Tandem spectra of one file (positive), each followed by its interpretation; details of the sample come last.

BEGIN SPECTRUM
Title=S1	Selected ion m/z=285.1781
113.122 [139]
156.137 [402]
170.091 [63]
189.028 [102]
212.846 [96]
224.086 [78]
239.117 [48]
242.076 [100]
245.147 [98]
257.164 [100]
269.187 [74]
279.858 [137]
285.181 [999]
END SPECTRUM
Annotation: Best ion formula, uncertain: C12H26N2NaO4+. Another ion of the same compound would help confirm this. Retention 326 s.

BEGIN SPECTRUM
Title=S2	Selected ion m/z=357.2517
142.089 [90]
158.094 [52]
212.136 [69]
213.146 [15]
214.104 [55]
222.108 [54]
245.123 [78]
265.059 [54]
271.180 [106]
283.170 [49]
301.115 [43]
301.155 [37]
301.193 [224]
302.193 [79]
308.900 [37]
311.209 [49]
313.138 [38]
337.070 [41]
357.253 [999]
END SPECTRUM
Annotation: Mass differences fit C2H6O to 311.209, C4H8 to 301.193. No formula scored well. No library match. Retention 326 s.

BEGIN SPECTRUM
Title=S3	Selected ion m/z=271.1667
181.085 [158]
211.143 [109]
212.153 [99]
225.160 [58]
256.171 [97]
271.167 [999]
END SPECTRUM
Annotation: The ion is C16H24NaO2+. Another ion of the same compound would help confirm this. Confidence 0.97. Retention 357 s.

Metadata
Source: Staphylococcus gallinarum
Mass spectrometer: maXis
Medium: Tryptic Soy Broth
Setting: healthy human skin isolate
Material: bacterial culture supernatant extract
Extract: methanol
Data set: Staphylococcus healthy skin isolates
Repository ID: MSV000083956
